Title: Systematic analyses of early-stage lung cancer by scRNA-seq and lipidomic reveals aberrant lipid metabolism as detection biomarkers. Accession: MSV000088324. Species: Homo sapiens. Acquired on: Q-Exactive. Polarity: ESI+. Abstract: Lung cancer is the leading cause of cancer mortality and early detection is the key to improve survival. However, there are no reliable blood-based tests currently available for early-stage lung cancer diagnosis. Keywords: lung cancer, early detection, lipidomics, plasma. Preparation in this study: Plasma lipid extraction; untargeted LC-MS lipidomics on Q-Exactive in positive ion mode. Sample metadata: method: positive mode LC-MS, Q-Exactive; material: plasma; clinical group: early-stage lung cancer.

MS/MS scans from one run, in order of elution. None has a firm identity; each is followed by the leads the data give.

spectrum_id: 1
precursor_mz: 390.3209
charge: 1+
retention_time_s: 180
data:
  57.0708: 9  # C4H9+
  69.0707: 10  # C5H9+
  71.0863: 17  # C5H11+
  81.0706: 7  # C6H9+
  83.0862: 11  # C6H11+
  85.1019: 9  # C6H13+
  95.0861: 10  # C7H11+
  97.1018: 13  # C7H13+
  99.0812: 5  # C6H11O+
  109.1017: 5  # C8H13+
  111.1173: 5  # C8H15+
  113.0966: 9  # C7H13O+
  149.0235: 100
  167.0340: 13
  263.2372: 3
  299.2585: 16  # C18H35O3+ (loss of C3H9NO2)
  355.2845: 56  # C21H39O4+ (loss of H2O + NH3)
  356.2881: 10
Call: Ion C21H44NO5+, likely [M+NH4]+ of C21H40O5; structure open. Estimated probability 0.99.

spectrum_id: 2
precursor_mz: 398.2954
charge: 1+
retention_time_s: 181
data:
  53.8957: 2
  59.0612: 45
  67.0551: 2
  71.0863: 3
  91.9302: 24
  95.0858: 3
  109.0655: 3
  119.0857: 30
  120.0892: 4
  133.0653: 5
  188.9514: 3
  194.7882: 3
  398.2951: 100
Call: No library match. Formula: undetermined. Low-mass fragments fit 71.0863 C5H11+, 67.0551 C5H7+, 59.0612 C2H7N2+.

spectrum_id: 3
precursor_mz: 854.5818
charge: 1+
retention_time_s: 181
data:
  71.0863: 36  # C5H11+
  73.0656: 3
  85.1018: 19  # C6H13+
  87.0447: 32  # C4H7O2+
  89.0603: 100  # C4H9O2+
  91.9299: 6
  121.0652: 15  # C8H9O+
  131.0705: 11  # C6H11O3+
  133.0858: 41  # C6H13O3+
  135.0805: 3
  147.0808: 9  # C10H11O+
  149.0965: 4  # C10H13O+
  175.0972: 7  # C8H15O4+
  177.1125: 15  # C8H17O4+
  247.2052: 19  # C17H27O+
  291.2317: 18  # C19H31O2+
  837.5520: 14
  854.5824: 47  # C43H84NO15+ precursor
Call: [M+NH4]+ of C43H80O15; a weak lead is CCCCCCCCCc1ccc(OCCOCCOCCOCCOCCOCCOCCOCCOCCOCCOCCOCCOCCOCCO)cc1 or something close to it. Estimated probability 0.52.
Ranked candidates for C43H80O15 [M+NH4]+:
CCCCCCCCCc1ccc(OCCOCCOCCOCCOCCOCCOCCOCCOCCOCCOCCOCCOCCOCCO)cc1 0.33
CCC(C)CCC(CC)c1ccc(OCCOCCOCCOCCOCCOCCOCCOCCOCCOCCOCCOCCOCCOCCO)cc1 0.06
CCCCCCC(C)(C)c1ccc(OCCOCCOCCOCCOCCOCCOCCOCCOCCOCCOCCOCCOCCOCCO)cc1 0.04
other 0.57

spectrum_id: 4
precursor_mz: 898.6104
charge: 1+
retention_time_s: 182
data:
  71.0863: 38  # C5H11+
  85.1020: 15  # C6H13+
  87.0448: 40  # C4H7O2+
  89.0603: 100  # C4H9O2+
  91.9301: 23
  121.0642: 8  # C8H9O+
  133.0861: 70  # C6H13O3+
  147.0810: 11  # C10H11O+
  177.1123: 14  # C8H17O4+
  177.1267: 8  # C12H17O+
  247.2050: 28  # C17H27O+
  291.2322: 14  # C19H31O2+
  497.6838: 7
  666.0336: 7
  736.5251: 7  # C38H74NO12+ (loss of C7H14O4)
  768.8736: 7
  881.5842: 12  # C45H85O16+ (loss of NH3)
  898.6117: 59  # C45H88NO16+ precursor
Call: [M+NH4]+ of C45H84O16; a weak lead is CCCCCCCCCc1ccc(OCCOCCOCCOCCOCCOCCOCCOCCOCCOCCOCCOCCOCCOCCOCCO)cc1 or something close to it. Likely class: Phenol ethers. Estimated probability 0.52.
Ranked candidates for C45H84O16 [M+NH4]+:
CCCCCCCCCc1ccc(OCCOCCOCCOCCOCCOCCOCCOCCOCCOCCOCCOCCOCCOCCOCCO)cc1 0.38
CCCCCCCCCc1ccccc1OCCOCCOCCOCCOCCOCCOCCOCCOCCOCCOCCOCCOCCOCCOCCO 0.06
CCC(C)CCC(CC)c1ccc(OCCOCCOCCOCCOCCOCCOCCOCCOCCOCCOCCOCCOCCOCCOCCO)cc1 0.04
CCCCCCC(C)(C)c1ccc(OCCOCCOCCOCCOCCOCCOCCOCCOCCOCCOCCOCCOCCOCCOCCO)cc1 0.04
CCCCCC(C)(CC)c1ccc(OCCOCCOCCOCCOCCOCCOCCOCCOCCOCCOCCOCCOCCOCCOCCO)cc1 0.03
other 0.45

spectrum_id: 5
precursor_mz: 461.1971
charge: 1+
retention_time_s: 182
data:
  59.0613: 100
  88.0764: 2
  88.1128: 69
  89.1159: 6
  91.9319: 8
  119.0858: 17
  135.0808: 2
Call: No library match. Candidate ion formulas, none certain: C16H33N2O13+, score 0.16. Low-mass fragments fit 88.1128 C5H14N+, 59.0613 C2H7N2+.

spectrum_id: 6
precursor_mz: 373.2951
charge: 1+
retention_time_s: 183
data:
  57.0708: 11  # C4H9+
  59.0612: 33
  67.0550: 13  # C5H7+
  69.0707: 35  # C5H9+
  71.0862: 12  # C5H11+
  81.0706: 29  # C6H9+
  83.0862: 35  # C6H11+
  85.0291: 20  # C4H5O2+
  85.1019: 39  # C6H13+
  95.0861: 36  # C7H11+
  97.1018: 29  # C7H13+
  109.1017: 18  # C8H13+
  111.1173: 13  # C8H15+
  113.0966: 31  # C7H13O+
  135.1171: 10  # C10H15+
  299.2585: 41  # C18H35O3+ (loss of C3H6O2)
  355.2845: 100  # C21H39O4+ (loss of H2O)
  356.2883: 14
Call: Probably MG 18:1;O, C21H40O5, as [M+H]+. Estimated probability 0.88.

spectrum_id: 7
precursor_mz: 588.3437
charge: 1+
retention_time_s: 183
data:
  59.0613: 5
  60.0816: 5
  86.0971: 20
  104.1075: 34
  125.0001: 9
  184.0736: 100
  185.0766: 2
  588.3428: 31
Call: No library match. Formula: undetermined. Low-mass fragments fit 104.1075 C5H14NO+, 86.0971 C5H12N+, 60.0816 C3H10N+, 59.0613 C2H7N2+. Often a marker: 104.1075 (choline); isomers are possible.

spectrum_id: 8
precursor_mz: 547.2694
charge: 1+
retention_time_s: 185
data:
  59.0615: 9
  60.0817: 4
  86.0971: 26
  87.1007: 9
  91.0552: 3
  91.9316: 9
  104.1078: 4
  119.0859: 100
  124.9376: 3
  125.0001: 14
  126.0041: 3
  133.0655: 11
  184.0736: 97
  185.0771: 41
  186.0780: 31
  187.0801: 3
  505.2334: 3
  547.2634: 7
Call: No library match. Formula: undetermined. Low-mass fragments fit 86.0971 C5H12N+, 59.0615 C2H7N2+.

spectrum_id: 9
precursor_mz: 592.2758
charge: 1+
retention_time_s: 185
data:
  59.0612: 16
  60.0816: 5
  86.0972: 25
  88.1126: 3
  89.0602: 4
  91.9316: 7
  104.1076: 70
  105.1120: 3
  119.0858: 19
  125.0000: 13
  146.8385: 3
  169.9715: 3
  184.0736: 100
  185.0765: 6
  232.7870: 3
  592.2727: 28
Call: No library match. Formula: undetermined. Low-mass fragments fit 104.1076 C5H14NO+, 86.0972 C5H12N+, 60.0816 C3H10N+, 59.0612 C2H7N2+. Often a marker: 104.1076 (choline); isomers are possible.

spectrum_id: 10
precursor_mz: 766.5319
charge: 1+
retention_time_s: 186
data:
  57.0708: 17  # C4H9+
  71.0863: 42  # C5H11+
  85.1019: 26  # C6H13+
  87.0448: 28  # C4H7O2+
  89.0604: 100  # C4H9O2+
  121.0646: 18  # C8H9O+
  131.0708: 5  # C6H11O3+
  133.0862: 58  # C6H13O3+
  147.0801: 14  # C10H11O+
  149.0962: 4  # C10H13O+
  163.1118: 4  # C11H15O+
  175.0969: 4  # C8H15O4+
  177.1126: 14  # C8H17O4+
  247.2056: 24  # C17H27O+
  291.2319: 27  # C19H31O2+
  749.5068: 17  # C39H73O13+ (loss of NH3)
  750.5082: 8  # C38H72NO13+ (loss of CH4)
  766.5316: 46  # C39H76NO13+ precursor
Call: [M+NH4]+ of C39H72O13; a weak lead is CCCCCCCCCc1ccc(OCCOCCOCCOCCOCCOCCOCCOCCOCCOCCOCCOCCO)cc1 or something close to it. Estimated probability 0.53.
Ranked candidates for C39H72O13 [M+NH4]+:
CCCCCCCCCc1ccc(OCCOCCOCCOCCOCCOCCOCCOCCOCCOCCOCCOCCO)cc1 0.34
CCCCCCC(C)(C)c1ccc(OCCOCCOCCOCCOCCOCCOCCOCCOCCOCCOCCOCCO)cc1 0.10
CCC(C)CCC(CC)c1ccc(OCCOCCOCCOCCOCCOCCOCCOCCOCCOCCOCCOCCO)cc1 0.06
CCCCC(CCCC)c1ccc(OCCOCCOCCOCCOCCOCCOCCOCCOCCOCCOCCOCCO)cc1 0.03
other 0.47

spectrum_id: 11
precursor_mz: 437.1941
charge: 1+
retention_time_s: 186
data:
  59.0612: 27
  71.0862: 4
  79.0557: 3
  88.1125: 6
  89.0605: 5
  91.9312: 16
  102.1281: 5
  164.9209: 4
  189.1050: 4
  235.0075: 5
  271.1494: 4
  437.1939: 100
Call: Best ion formula, uncertain: C24H30NaO6+. A better scan would help confirm this.

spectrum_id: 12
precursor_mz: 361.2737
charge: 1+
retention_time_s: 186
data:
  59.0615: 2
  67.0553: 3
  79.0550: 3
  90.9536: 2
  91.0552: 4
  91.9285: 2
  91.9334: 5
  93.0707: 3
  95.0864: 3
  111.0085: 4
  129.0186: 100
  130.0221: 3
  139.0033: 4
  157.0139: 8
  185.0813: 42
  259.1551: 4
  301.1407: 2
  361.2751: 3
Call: Best ion formula, uncertain: C23H37O3+. A better scan would help confirm this. Some main peaks are unassigned, so the spectrum may be mixed.

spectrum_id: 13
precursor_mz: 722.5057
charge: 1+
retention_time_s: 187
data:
  57.0708: 14  # C4H9+
  71.0863: 38  # C5H11+
  85.1019: 23  # C6H13+
  87.0447: 22  # C4H7O2+
  89.0603: 100  # C4H9O2+
  121.0650: 18  # C8H9O+
  131.0705: 6  # C6H11O3+
  133.0862: 52  # C6H13O3+
  147.0804: 10  # C10H11O+
  165.0912: 8  # C10H13O2+
  175.0967: 6  # C8H15O4+
  177.1126: 15  # C8H17O4+
  247.2058: 23  # C17H27O+
  291.2321: 25  # C19H31O2+
  335.2582: 6  # C21H35O3+
  705.4807: 25  # C37H69O12+ (loss of NH3)
  706.4827: 8
  722.5048: 50  # C37H72NO12+ precursor
Call: [M+NH4]+ of C37H68O12; a weak lead is CCCCCCCCCc1ccc(OCCOCCOCCOCCOCCOCCOCCOCCOCCOCCOCCO)cc1 or something close to it. Likely class: Phenol ethers. Estimated probability 0.52.
Ranked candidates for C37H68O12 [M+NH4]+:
CCCCCCCCCc1ccc(OCCOCCOCCOCCOCCOCCOCCOCCOCCOCCOCCO)cc1 0.37
CCCCCCC(C)(C)c1ccc(OCCOCCOCCOCCOCCOCCOCCOCCOCCOCCOCCO)cc1 0.11
CCC(C)CCC(CC)c1ccc(OCCOCCOCCOCCOCCOCCOCCOCCOCCOCCOCCO)cc1 0.06
other 0.46

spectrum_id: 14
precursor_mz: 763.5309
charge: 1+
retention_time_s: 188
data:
  55.0783: 5
  59.0612: 100  # C2H7N2+
  91.9276: 11
  91.9340: 29
  518.2005: 6
  763.5272: 8  # C39H75N2O12+ precursor
Call: Best ion formula, uncertain: C39H75N2O12+. This ion alone may not settle the call. Estimated probability 0.86.

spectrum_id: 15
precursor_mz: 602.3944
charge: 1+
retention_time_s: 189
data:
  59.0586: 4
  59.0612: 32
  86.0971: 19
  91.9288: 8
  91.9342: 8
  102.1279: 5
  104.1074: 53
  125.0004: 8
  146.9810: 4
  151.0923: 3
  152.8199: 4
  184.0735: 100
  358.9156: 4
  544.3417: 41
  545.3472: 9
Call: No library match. Formula: undetermined. Low-mass fragments fit 104.1074 C5H14NO+, 86.0971 C5H12N+, 59.0612 C2H7N2+. Often a marker: 104.1074 (choline); isomers are possible.

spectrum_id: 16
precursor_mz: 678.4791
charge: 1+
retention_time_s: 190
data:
  57.0708: 16  # C4H9+
  71.0863: 41  # C5H11+
  85.1020: 25  # C6H13+
  87.0447: 22  # C4H7O2+
  89.0604: 100  # C4H9O2+
  121.0652: 19  # C8H9O+
  131.0706: 9  # C6H11O3+
  133.0863: 55  # C6H13O3+
  135.0807: 7  # C9H11O+
  147.0804: 12  # C10H11O+
  165.0910: 9  # C10H13O2+
  175.0965: 6  # C8H15O4+
  177.1125: 16  # C8H17O4+
  247.2058: 25  # C17H27O+
  291.2325: 21  # C19H31O2+
  661.4533: 39  # C35H65O11+ (loss of NH3)
  662.4567: 8
  678.4802: 53  # C35H68NO11+ precursor
Call: [M+NH4]+ of C35H64O11; a weak lead is CC(C)CCCCCCc1ccc(OCCOCCOCCOCCOCCOCCOCCOCCOCCOCCO)cc1 or something close to it. Likely class: Phenol ethers. Estimated probability 0.52.
Ranked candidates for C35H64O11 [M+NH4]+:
CCCCCCCCCc1ccc(OCCOCCOCCOCCOCCOCCOCCOCCOCCOCCO)cc1 0.29
CCCCCCC(C)(C)c1ccc(OCCOCCOCCOCCOCCOCCOCCOCCOCCOCCO)cc1 0.14
CC(C)C(C)CC(C)(C)c1ccc(OCCOCCOCCOCCOCCOCCOCCOCCOCCOCCO)cc1 0.06
CC(C)CCCCCCc1ccc(OCCOCCOCCOCCOCCOCCOCCOCCOCCOCCO)cc1 0.03
other 0.48

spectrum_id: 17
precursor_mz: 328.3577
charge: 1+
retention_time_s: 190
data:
  57.0708: 17  # C4H9+
  59.0612: 4
  62.0609: 5  # C2H8NO+
  65.9948: 2
  71.0862: 5  # C5H11+
  91.9313: 5
  98.9849: 12
  103.1139: 3
  129.0185: 17
  157.0128: 3
  185.0816: 3
  212.2380: 6  # C14H30N+ (loss of C7H16O)
  217.2133: 3
  230.2481: 71  # C14H32NO+ (loss of C7H14)
  231.2515: 4
  257.1892: 4
  328.3577: 100  # C21H46NO+ precursor
Call: Ion C21H46NO+, likely [M+H]+ of C21H45NO; structure open. Likely class: Organonitrogen compounds. Estimated probability 0.79.

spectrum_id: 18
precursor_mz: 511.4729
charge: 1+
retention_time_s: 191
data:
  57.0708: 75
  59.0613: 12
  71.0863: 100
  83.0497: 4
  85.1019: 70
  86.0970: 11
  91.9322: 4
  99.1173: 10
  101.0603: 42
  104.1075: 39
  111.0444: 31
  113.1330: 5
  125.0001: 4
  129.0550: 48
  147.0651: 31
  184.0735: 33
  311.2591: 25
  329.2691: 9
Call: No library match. Formula: undetermined. Low-mass fragments fit 104.1075 C5H14NO+, 99.1173 C7H15+, 86.0970 C5H12N+, 85.1019 C6H13+, 71.0863 C5H11+, 59.0613 C2H7N2+, 57.0708 C4H9+. Often a marker: 104.1075 (choline); isomers are possible.

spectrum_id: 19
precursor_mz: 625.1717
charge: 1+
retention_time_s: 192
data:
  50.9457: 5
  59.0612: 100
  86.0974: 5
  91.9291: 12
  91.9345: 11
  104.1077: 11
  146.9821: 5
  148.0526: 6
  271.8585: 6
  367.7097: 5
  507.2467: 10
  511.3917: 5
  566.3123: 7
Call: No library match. Formula: undetermined. Low-mass fragments fit 104.1077 C5H14NO+, 86.0974 C5H12N+, 59.0612 C2H7N2+.

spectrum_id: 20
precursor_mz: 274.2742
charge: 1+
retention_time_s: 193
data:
  57.0708: 2  # C4H9+
  70.0659: 5
  72.0816: 1
  88.0763: 12
  91.9293: 5
  95.0499: 5
  102.0917: 1
  105.0449: 2
  106.0867: 9
  124.0202: 1
  126.1280: 11
  141.0008: 11
  158.0271: 12
  212.2366: 1  # C14H30N+ (loss of C2H6O2)
  214.0898: 2
  256.2635: 6  # C16H34NO+ (loss of H2O)
  274.2742: 100  # C16H36NO2+ precursor
Call: The ion is C16H36NO2+. Likely class: Fatty Acyls. Estimated probability 1.00.

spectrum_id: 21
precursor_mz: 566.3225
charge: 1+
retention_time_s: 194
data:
  59.0613: 14
  86.0971: 31  # C5H12N+
  88.1127: 3
  91.9331: 5
  104.1075: 100  # C5H14NO+
  119.0859: 6  # C9H11+
  119.8542: 3
  121.0695: 3
  133.0648: 4
  146.9819: 29  # C2H5NaO4P+
  296.8669: 3
  507.2492: 58  # C25H41NaO7P+ (loss of C3H9N)
  566.3235: 51  # C28H50NNaO7P+ precursor
Call: Tentatively the lipid LPC 20:4 (C28H50NO7P, [M+Na]+). Estimated probability 0.54.

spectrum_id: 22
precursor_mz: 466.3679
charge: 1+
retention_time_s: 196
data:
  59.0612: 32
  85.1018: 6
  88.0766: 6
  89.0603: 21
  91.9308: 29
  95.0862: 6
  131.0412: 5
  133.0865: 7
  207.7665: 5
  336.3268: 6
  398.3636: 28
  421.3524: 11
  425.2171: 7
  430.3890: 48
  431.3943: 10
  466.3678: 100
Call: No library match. Formula: undetermined. Low-mass fragments fit 95.0862 C7H11+, 89.0603 C4H9O2+, 88.0766 C4H10NO+, 85.1018 C6H13+, 59.0612 C2H7N2+. Often a marker: 89.0603 (polyethylene glycol unit); isomers are possible.

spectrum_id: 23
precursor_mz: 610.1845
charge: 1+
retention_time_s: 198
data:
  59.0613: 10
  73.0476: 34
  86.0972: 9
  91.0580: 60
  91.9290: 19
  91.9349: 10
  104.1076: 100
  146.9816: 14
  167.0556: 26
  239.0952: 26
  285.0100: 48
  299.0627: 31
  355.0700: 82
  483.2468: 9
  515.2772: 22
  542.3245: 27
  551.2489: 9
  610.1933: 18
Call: Likely siloxane background ion. A better scan would help confirm this. Estimated probability 0.87.

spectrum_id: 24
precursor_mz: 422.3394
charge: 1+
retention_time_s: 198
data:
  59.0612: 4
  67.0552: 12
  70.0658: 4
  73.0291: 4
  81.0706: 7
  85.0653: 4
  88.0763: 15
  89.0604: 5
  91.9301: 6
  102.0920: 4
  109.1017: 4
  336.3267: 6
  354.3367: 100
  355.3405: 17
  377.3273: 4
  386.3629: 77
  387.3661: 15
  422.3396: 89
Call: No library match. Formula: undetermined. Precursor loses HCl to 386.3629. Low-mass fragments fit 89.0604 C4H9O2+, 88.0763 C4H10NO+, 81.0706 C6H9+, 67.0552 C5H7+.

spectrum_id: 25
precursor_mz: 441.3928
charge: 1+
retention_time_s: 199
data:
  57.0709: 39  # C4H9+
  59.0613: 100
  71.0863: 44  # C5H11+
  85.1020: 16  # C6H13+
  91.9291: 18
  101.0606: 30  # C5H9O2+
  111.0451: 35  # C6H7O2+
  113.9338: 5
  129.0553: 34  # C6H9O3+
  140.8427: 6
  147.0657: 29  # C6H11O4+
  419.4152: 6
Call: Ion C27H53O4+, likely [M+H]+ of C27H52O4; structure open. Likely class: Fatty Acyls. Estimated probability 0.89.
Ranked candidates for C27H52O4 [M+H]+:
CCCCCCCCCCCCCOC(=O)CCCCC(=O)OCCCCCCCC (in silico) 0.14
other 0.86
